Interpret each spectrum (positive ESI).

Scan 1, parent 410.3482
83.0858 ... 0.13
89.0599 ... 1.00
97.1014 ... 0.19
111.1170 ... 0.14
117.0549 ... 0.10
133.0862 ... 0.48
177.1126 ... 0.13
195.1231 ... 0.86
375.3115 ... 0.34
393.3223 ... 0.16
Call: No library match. No formula scored well. By mass alone: 133.0862 C6H13O3+, 117.0549 C5H9O3+, 111.1170 C8H15+, 97.1014 C7H13+, 89.0599 C4H9O2+, 83.0858 C6H11+. RT = 9.5 min

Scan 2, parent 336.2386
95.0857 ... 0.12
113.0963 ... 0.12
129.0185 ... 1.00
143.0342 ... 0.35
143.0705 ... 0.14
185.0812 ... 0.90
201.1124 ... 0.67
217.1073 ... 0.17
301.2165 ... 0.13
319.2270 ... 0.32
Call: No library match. No formula scored well. By mass alone: 129.0185 C5H5O4+, 113.0963 C7H13O+, 95.0857 C7H11+. RT = 9.7 min

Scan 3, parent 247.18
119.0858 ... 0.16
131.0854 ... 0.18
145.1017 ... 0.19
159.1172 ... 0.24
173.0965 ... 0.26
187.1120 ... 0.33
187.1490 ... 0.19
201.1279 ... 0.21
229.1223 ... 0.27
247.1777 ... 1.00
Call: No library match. No formula scored well. By mass alone: 159.1172 C12H15+, 145.1017 C11H13+, 131.0854 C10H11+, 119.0858 C9H11+. RT = 8.5 min

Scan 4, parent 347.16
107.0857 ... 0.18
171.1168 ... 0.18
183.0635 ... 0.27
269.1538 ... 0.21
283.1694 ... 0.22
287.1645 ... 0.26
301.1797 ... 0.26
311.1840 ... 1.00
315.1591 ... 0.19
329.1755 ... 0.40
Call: Likely metal adduct ion. Estimated probability 0.51. RT = 8.3 min

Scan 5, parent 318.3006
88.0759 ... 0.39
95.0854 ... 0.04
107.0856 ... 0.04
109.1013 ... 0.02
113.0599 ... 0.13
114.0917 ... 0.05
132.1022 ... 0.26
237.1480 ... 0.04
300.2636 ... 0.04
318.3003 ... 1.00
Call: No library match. No formula scored well. By mass alone: 132.1022 C6H14NO2+, 114.0917 C6H12NO+, 113.0599 C6H9O2+, 109.1013 C8H13+, 107.0856 C8H11+, 95.0854 C7H11+, 88.0759 C4H10NO+. RT = 9.5 min

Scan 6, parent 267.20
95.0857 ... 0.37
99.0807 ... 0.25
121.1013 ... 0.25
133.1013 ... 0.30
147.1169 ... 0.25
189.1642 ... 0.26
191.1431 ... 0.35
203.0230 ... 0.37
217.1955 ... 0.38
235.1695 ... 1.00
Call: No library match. No formula scored well. RT = 10.0 min

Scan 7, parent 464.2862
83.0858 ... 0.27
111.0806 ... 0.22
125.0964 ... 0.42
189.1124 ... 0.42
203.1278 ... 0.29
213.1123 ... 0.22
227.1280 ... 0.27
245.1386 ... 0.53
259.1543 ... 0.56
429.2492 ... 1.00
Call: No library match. No formula scored well. By mass alone: 125.0964 C8H13O+, 111.0806 C7H11O+, 83.0858 C6H11+. RT = 9.8 min

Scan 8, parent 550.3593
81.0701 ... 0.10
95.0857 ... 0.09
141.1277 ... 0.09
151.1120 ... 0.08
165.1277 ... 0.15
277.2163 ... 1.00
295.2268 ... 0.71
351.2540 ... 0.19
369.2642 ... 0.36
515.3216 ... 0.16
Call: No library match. No formula scored well. By mass alone: 165.1277 C11H17O+, 151.1120 C10H15O+, 141.1277 C9H17O+, 95.0857 C7H11+, 81.0701 C6H9+. RT = 8.9 min

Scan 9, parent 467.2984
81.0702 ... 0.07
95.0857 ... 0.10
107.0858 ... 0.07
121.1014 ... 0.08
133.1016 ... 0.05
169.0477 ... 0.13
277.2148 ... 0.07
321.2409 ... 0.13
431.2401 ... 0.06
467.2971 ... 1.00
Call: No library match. No formula scored well. By mass alone: 133.1016 C10H13+, 121.1014 C9H13+, 107.0858 C8H11+, 95.0857 C7H11+, 81.0702 C6H9+. RT = 10.2 min

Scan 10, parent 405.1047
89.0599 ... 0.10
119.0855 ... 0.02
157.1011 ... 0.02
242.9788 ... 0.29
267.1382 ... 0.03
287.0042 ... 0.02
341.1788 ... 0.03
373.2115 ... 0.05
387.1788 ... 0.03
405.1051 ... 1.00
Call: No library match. No formula scored well. By mass alone: 157.1011 C12H13+, 119.0855 C9H11+, 89.0599 C4H9O2+. RT = 8.0 min

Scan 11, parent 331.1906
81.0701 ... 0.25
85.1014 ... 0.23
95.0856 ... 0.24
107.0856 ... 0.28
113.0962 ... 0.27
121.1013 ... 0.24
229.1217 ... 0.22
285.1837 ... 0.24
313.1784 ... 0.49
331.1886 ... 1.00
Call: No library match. No formula scored well. By mass alone: 121.1013 C9H13+, 113.0962 C7H13O+, 107.0856 C8H11+, 95.0856 C7H11+, 85.1014 C6H13+, 81.0701 C6H9+. RT = 8.9 min

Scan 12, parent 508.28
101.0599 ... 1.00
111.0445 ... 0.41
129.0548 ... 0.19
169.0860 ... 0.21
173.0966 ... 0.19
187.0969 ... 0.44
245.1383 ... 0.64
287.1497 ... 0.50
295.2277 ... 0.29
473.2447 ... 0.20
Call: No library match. No formula scored well. By mass alone: 129.0548 C6H9O3+, 111.0445 C6H7O2+, 101.0599 C5H9O2+. RT = 8.9 min

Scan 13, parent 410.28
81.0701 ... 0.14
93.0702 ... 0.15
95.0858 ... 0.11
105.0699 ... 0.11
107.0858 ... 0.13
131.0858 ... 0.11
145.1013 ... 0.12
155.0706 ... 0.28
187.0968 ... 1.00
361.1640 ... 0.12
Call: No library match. No formula scored well. By mass alone: 155.0706 C8H11O3+, 145.1013 C11H13+, 131.0858 C10H11+, 107.0858 C8H11+, 105.0699 C8H9+, 95.0858 C7H11+, 93.0702 C7H9+, 81.0701 C6H9+. RT = 9.2 min

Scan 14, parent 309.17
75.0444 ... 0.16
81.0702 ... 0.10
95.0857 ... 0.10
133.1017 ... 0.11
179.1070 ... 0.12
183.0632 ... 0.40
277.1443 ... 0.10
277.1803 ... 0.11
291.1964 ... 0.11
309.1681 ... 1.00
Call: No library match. No formula scored well. By mass alone: 133.1017 C10H13+, 95.0857 C7H11+, 81.0702 C6H9+, 75.0444 C3H7O2+. RT = 9.5 min

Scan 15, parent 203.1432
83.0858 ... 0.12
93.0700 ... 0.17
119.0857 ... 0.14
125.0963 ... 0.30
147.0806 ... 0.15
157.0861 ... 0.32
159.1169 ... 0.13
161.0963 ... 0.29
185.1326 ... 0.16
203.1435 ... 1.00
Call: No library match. No formula scored well. By mass alone: 159.1169 C12H15+, 125.0963 C8H13O+, 119.0857 C9H11+, 93.0700 C7H9+, 83.0858 C6H11+. RT = 8.0 min

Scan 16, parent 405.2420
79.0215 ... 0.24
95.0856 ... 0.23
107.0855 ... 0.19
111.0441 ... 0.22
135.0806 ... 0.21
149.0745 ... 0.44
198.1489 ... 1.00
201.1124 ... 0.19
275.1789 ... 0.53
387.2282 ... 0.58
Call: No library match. No formula scored well. By mass alone: 135.0806 C9H11O+, 111.0441 C6H7O2+, 107.0855 C8H11+, 95.0856 C7H11+. RT = 8.5 min

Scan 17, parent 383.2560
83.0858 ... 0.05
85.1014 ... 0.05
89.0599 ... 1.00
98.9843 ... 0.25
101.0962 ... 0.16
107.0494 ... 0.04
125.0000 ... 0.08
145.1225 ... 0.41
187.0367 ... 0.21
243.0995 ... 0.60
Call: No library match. No formula scored well. By mass alone: 145.1225 C8H17O2+, 101.0962 C6H13O+, 89.0599 C4H9O2+, 83.0858 C6H11+. RT = 10.0 min

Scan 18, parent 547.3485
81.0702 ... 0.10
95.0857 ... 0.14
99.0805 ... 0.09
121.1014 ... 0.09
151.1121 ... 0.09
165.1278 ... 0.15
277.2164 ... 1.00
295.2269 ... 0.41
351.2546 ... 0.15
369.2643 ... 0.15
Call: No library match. No formula scored well. By mass alone: 165.1278 C11H17O+, 151.1121 C10H15O+, 121.1014 C9H13+, 99.0805 C6H11O+, 95.0857 C7H11+, 81.0702 C6H9+. RT = 9.7 min

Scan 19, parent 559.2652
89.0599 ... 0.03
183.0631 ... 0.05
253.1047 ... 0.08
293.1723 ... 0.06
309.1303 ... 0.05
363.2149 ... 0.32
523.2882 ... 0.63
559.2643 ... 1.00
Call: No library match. No formula scored well. By mass alone: 89.0599 C4H9O2+. RT = 10.0 min

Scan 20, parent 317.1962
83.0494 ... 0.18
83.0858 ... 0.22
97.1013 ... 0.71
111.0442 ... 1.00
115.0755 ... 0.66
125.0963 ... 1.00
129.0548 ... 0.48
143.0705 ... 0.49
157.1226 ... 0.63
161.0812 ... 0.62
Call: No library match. No formula scored well. By mass alone: 161.0812 C7H13O4+, 157.1226 C9H17O2+, 143.0705 C7H11O3+, 129.0548 C6H9O3+, 125.0963 C8H13O+, 115.0755 C6H11O2+, 111.0442 C6H7O2+, 97.1013 C7H13+, 83.0858 C6H11+, 83.0494 C5H7O+. RT = 9.9 min

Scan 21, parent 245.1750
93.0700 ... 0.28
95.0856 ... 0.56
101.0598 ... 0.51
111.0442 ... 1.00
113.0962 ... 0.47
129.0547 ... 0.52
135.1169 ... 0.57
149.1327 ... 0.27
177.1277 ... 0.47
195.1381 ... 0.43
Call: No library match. No formula scored well. By mass alone: 129.0547 C6H9O3+, 113.0962 C7H13O+, 101.0598 C5H9O2+, 95.0856 C7H11+. RT = 8.2 min

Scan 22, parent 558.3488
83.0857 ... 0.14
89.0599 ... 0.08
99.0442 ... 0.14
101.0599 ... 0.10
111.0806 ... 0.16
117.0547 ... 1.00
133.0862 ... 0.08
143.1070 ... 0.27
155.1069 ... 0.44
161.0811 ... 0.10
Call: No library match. No formula scored well. By mass alone: 161.0811 C7H13O4+, 155.1069 C9H15O2+, 143.1070 C8H15O2+, 133.0862 C6H13O3+, 117.0547 C5H9O3+, 111.0806 C7H11O+, 101.0599 C5H9O2+, 99.0442 C5H7O2+, 89.0599 C4H9O2+, 83.0857 C6H11+. RT = 8.2 min

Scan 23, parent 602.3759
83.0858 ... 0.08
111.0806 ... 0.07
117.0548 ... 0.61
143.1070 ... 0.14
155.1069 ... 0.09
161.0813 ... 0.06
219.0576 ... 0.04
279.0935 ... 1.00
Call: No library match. No formula scored well. By mass alone: 161.0813 C7H13O4+, 155.1069 C9H15O2+, 143.1070 C8H15O2+, 117.0548 C5H9O3+, 111.0806 C7H11O+, 83.0858 C6H11+. RT = 8.4 min

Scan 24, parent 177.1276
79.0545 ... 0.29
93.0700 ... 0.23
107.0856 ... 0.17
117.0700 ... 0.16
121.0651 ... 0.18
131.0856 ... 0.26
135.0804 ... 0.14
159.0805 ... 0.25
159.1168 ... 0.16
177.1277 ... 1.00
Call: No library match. No formula scored well. By mass alone: 159.1168 C12H15+, 135.0804 C9H11O+, 131.0856 C10H11+, 121.0651 C8H9O+, 117.0700 C9H9+, 107.0856 C8H11+, 93.0700 C7H9+, 79.0545 C6H7+. RT = 8.0 min

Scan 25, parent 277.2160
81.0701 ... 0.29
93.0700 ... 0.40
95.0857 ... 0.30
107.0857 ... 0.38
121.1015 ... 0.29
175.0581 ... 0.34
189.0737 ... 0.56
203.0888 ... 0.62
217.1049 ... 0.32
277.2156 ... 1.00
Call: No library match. No formula scored well. By mass alone: 121.1015 C9H13+, 107.0857 C8H11+, 95.0857 C7H11+, 93.0700 C7H9+, 81.0701 C6H9+. RT = 10.1 min

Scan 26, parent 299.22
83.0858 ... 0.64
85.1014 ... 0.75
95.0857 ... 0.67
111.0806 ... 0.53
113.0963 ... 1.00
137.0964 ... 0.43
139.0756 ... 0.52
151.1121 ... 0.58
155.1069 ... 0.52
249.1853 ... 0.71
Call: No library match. No formula scored well. By mass alone: 155.1069 C9H15O2+, 139.0756 C8H11O2+, 137.0964 C9H13O+, 113.0963 C7H13O+, 111.0806 C7H11O+, 95.0857 C7H11+, 85.1014 C6H13+, 83.0858 C6H11+. RT = 9.3 min

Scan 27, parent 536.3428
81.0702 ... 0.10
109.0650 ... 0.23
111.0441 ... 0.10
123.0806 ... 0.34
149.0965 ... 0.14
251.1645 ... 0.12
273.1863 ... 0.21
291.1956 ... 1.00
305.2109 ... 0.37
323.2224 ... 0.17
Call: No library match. No formula scored well. By mass alone: 149.0965 C10H13O+, 123.0806 C8H11O+, 111.0441 C6H7O2+, 109.0650 C7H9O+, 81.0702 C6H9+. RT = 8.7 min

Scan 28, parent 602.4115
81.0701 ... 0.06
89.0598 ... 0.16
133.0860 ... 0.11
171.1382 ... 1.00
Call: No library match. No formula scored well. By mass alone: 171.1382 C10H19O2+, 133.0860 C6H13O3+, 89.0598 C4H9O2+, 81.0701 C6H9+. RT = 9.1 min

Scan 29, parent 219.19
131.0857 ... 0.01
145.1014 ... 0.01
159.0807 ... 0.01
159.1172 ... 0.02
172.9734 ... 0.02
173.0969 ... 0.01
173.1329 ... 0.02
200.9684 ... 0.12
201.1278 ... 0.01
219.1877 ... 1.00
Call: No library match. No formula scored well. RT = 8.7 min

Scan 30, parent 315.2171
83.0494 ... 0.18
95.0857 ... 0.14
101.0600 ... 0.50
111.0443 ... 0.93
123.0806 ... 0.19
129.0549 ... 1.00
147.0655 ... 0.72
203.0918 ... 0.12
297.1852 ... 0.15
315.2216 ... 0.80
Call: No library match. No formula scored well. By mass alone: 147.0655 C6H11O4+, 129.0549 C6H9O3+, 123.0806 C8H11O+, 111.0443 C6H7O2+, 101.0600 C5H9O2+, 95.0857 C7H11+, 83.0494 C5H7O+. RT = 9.7 min

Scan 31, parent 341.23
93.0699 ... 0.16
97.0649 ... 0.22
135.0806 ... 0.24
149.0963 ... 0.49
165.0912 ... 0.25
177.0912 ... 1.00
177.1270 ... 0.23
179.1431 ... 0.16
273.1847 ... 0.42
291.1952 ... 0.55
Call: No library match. No formula scored well. By mass alone: 135.0806 C9H11O+, 97.0649 C6H9O+, 93.0699 C7H9+. RT = 8.5 min

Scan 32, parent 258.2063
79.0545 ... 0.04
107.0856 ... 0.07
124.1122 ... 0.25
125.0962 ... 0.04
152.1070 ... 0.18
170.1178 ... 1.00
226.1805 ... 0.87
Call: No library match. No formula scored well. By mass alone: 170.1178 C9H16NO2+, 124.1122 C8H14N+. RT = 8.5 min

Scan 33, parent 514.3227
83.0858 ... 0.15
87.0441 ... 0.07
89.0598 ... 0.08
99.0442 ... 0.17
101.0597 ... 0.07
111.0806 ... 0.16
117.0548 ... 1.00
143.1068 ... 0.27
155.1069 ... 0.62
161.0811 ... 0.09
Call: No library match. No formula scored well. By mass alone: 161.0811 C7H13O4+, 155.1069 C9H15O2+, 143.1068 C8H15O2+, 117.0548 C5H9O3+, 111.0806 C7H11O+, 101.0597 C5H9O2+, 99.0442 C5H7O2+, 89.0598 C4H9O2+, 87.0441 C4H7O2+, 83.0858 C6H11+. RT = 8.1 min

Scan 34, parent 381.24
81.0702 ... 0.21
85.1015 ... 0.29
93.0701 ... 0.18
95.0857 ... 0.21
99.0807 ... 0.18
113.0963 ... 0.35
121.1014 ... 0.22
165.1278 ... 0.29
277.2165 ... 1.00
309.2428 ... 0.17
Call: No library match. No formula scored well. By mass alone: 165.1278 C11H17O+, 121.1014 C9H13+, 113.0963 C7H13O+, 99.0807 C6H11O+, 95.0857 C7H11+, 93.0701 C7H9+, 85.1015 C6H13+, 81.0702 C6H9+. RT = 9.8 min

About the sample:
Source given for the study: environmental samples
Acquired on: Q Exactive
Study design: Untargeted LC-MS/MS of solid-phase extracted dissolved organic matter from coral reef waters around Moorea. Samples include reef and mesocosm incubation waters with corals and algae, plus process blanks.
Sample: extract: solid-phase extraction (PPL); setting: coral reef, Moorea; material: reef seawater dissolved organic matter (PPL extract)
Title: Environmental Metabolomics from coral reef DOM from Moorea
